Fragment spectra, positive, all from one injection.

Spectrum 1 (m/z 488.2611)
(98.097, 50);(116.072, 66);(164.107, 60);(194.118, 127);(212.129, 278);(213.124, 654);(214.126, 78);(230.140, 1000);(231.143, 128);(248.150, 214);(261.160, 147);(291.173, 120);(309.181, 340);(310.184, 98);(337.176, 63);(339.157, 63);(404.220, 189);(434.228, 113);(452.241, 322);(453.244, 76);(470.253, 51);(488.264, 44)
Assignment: Ion C22H38N3O9+, likely [M+H]+ of C22H37N3O9; structure open. Estimated probability 0.83. Observed at 0.8 min.
Annotated peaks: 488.264 precursor | 470.253 C22H36N3O8+ loss of H2O | 452.241 C22H34N3O7+ loss of 2 H2O | 404.220 C21H30N3O5+ loss of CH8O4 | 339.157 C16H23N2O6+ | 337.176 C17H25N2O5+ | 291.173 C16H23N2O3+ | 261.160 C15H21N2O2+ | 248.150 C11H22NO5+ | 230.140 C11H20NO4+ | 213.124 C10H17N2O3+ | 212.129 C11H18NO3+ | 194.118 C11H16NO2+ | 164.107 C10H14NO+ | 116.072 C5H10NO2+ | 98.097 C6H12N+
Candidates for C22H37N3O9 [M+H]+, with the chance of each: CC(C)CC(NCC(=O)C(O)C(O)C(O)CO)C(=O)N1CCCC1C(=O)N1CCCC1C(=O)O (in silico) (0.09) | CCC(C)C(NCC(=O)C(O)C(O)C(O)CO)C(=O)N1CCCC1C(=O)N1CCCC1C(=O)O (in silico) (0.05) | something else (0.86)

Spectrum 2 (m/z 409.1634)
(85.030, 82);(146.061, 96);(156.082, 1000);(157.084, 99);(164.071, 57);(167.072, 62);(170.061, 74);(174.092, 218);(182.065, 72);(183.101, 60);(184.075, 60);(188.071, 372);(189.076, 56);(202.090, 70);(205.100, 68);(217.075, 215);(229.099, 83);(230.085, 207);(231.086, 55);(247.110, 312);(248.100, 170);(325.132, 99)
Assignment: Losses from the precursor: C6H10O5 to 247.110. Fragments with one fitting formula: 85.030 C4H5O2+. Formula candidates: C19H25N2O8+ (92% of fragment height). Observed at 1.0 min.

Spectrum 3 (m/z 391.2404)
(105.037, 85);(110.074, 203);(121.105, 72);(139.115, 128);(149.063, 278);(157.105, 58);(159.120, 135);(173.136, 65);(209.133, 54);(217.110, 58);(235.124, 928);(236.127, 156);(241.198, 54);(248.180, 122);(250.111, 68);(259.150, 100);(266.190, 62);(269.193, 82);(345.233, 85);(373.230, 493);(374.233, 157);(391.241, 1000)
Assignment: Best ion formula, uncertain: C25H31N2O2+. Estimated probability 0.55. Observed at 3.3 min.
Annotated peaks: 391.241 precursor | 373.230 C25H29N2O+ loss of H2O | 345.233 C24H29N2+ loss of CH2O2 | 269.193 C19H25O+ | 266.190 C19H24N+ | 259.150 C20H19+ | 241.198 C18H25+ | 235.124 C16H15N2+ | 209.133 C16H17+ | 159.120 C12H15+ | 139.115 C9H15O+

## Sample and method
Organism or sample type: Homo sapiens
Instrument: maXis
Preparation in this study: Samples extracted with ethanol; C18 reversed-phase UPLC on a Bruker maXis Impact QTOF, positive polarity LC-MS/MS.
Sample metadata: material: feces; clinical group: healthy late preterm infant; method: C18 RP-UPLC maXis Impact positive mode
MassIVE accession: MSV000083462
